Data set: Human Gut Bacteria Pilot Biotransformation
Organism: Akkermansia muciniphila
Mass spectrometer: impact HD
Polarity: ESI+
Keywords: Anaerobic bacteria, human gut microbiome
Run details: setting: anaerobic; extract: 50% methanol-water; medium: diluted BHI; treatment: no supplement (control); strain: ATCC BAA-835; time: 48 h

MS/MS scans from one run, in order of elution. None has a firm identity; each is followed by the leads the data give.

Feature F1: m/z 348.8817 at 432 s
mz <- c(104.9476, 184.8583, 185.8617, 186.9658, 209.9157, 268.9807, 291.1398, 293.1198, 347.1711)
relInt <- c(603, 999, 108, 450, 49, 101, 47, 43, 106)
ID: Reads as inorganic or metal-containing ion.

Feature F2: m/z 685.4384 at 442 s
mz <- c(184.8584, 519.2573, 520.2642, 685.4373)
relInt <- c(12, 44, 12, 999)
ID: Tentative composition C42H63NaO4P+. This ion alone may not settle the call.

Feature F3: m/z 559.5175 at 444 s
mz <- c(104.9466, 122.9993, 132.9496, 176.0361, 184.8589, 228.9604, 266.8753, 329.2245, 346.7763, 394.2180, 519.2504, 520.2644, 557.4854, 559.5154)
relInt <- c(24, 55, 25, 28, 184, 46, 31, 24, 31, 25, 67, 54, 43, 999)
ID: Reads as inorganic or metal-containing ion.

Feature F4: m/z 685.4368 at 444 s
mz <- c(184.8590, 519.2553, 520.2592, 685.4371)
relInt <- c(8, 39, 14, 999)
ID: Tentative composition C42H63NaO4P+. This ion alone may not settle the call.

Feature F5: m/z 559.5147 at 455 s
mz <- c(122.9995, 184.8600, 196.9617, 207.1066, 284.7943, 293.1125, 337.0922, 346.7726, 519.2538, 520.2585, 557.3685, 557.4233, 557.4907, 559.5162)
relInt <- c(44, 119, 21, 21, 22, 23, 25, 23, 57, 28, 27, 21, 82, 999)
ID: Reads as inorganic or metal-containing ion. A better scan would help confirm this.

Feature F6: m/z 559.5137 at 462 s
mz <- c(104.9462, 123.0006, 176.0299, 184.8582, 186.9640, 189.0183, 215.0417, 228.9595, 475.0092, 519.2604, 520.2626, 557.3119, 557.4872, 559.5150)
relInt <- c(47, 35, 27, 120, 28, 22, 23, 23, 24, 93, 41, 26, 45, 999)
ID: Reads as inorganic or metal-containing ion. A better scan would help confirm this.

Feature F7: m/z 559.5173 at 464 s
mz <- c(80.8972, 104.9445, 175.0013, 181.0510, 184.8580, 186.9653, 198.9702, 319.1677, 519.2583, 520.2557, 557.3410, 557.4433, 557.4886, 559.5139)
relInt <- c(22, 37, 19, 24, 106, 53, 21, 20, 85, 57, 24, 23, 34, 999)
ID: Reads as inorganic or metal-containing ion. A better scan would help confirm this.

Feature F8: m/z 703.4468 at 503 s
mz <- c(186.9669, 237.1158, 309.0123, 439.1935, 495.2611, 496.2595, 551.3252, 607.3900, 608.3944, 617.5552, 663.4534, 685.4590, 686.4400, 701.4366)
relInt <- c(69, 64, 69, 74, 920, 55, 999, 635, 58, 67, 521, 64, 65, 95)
ion <- c(NA, NA, NA, NA, "C28H41NaO4P+", NA, NA, NA, NA, NA, NA, NA, NA, NA)
ID: Tentative composition C42H65NaO5P+.

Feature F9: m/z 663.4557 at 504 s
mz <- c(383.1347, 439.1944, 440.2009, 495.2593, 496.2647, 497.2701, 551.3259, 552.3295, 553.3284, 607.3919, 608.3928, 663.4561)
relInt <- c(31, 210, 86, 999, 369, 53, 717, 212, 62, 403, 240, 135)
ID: Composition C42H64O4P+; not identified further. A better scan would help confirm this. Some main peaks are unassigned, so the spectrum may be mixed.

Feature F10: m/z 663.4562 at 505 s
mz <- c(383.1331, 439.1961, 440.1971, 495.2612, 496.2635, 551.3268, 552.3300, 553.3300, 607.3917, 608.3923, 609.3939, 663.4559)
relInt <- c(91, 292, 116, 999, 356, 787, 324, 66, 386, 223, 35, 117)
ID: Composition C42H64O4P+; not identified further. A better scan would help confirm this.

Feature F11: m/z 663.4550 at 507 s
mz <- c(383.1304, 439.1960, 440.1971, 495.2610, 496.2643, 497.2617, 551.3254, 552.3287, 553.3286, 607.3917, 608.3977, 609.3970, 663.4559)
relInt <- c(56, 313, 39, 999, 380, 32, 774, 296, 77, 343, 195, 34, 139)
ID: Composition C42H64O4P+; not identified further. A better scan would help confirm this.

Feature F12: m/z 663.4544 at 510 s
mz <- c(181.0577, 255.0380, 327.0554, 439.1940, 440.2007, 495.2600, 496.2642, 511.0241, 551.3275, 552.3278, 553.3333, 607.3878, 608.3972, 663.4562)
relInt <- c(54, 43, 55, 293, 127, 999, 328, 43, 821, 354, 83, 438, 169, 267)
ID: Composition C42H64O4P+; not identified further. A better scan would help confirm this. Some main peaks are unassigned, so the spectrum may be mixed.

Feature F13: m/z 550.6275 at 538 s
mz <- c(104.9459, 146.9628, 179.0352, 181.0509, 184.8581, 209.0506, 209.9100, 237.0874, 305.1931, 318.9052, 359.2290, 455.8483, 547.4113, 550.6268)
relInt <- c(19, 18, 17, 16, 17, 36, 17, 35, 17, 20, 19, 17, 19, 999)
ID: Reads as inorganic or metal-containing ion. A better scan would help confirm this.

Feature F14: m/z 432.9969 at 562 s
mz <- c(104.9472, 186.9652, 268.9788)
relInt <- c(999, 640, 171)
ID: Reads as inorganic or metal-containing ion.

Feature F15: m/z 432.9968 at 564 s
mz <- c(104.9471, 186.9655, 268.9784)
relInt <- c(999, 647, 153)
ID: Reads as inorganic or metal-containing ion.

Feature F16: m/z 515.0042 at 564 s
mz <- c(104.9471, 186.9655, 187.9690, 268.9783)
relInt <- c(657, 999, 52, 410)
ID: Reads as inorganic or metal-containing ion.

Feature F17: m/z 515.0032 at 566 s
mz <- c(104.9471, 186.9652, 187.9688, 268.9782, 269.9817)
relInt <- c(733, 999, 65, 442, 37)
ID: Reads as inorganic or metal-containing ion.

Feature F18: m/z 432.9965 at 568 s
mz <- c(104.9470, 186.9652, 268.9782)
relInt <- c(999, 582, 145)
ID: Reads as inorganic or metal-containing ion.

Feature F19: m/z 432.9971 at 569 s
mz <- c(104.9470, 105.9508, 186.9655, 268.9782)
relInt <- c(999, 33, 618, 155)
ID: Reads as inorganic or metal-containing ion.

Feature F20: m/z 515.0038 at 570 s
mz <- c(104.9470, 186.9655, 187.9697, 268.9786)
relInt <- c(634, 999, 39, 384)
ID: Reads as inorganic or metal-containing ion.

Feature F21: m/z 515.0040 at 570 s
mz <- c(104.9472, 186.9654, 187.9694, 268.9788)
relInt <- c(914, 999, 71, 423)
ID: Reads as inorganic or metal-containing ion.

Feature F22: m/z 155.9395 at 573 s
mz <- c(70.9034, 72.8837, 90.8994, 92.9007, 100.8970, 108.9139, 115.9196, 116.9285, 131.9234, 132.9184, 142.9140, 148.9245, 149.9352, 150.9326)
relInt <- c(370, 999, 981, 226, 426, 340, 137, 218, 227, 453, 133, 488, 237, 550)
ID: Reads as inorganic or metal-containing ion.

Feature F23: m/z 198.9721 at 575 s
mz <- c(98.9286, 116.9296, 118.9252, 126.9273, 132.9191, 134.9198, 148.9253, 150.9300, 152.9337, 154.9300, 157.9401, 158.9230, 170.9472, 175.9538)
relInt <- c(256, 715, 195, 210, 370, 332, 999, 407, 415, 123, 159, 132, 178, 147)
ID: Reads as inorganic or metal-containing ion.

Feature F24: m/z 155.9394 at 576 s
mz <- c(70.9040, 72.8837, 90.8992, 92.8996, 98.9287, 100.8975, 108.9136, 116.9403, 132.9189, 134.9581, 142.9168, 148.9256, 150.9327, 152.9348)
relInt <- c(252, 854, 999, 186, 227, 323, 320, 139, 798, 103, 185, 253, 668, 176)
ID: Reads as inorganic or metal-containing ion.

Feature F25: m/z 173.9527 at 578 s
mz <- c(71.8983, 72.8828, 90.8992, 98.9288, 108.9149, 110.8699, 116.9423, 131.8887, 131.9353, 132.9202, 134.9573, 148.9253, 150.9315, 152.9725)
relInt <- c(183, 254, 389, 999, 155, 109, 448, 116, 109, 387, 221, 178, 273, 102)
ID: Reads as inorganic or metal-containing ion.

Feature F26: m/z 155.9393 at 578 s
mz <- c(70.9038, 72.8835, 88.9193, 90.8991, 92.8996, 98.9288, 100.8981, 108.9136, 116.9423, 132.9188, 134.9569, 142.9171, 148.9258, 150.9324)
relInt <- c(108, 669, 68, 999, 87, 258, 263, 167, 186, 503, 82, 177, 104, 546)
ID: Reads as inorganic or metal-containing ion.

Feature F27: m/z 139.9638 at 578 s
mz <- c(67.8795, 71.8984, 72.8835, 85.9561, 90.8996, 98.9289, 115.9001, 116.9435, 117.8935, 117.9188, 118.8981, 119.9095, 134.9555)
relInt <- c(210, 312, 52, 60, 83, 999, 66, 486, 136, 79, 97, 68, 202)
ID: Reads as inorganic or metal-containing ion.

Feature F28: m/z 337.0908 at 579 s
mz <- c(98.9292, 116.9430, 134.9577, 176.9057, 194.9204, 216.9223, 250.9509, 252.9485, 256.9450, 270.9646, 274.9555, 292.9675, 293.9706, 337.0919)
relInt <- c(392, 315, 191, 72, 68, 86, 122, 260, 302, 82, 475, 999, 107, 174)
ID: Reads as metal adduct ion.

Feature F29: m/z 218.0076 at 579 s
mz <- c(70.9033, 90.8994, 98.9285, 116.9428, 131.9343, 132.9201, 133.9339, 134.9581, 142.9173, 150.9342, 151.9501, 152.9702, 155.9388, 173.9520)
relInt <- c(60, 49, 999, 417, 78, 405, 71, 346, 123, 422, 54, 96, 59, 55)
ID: Reads as inorganic or metal-containing ion.
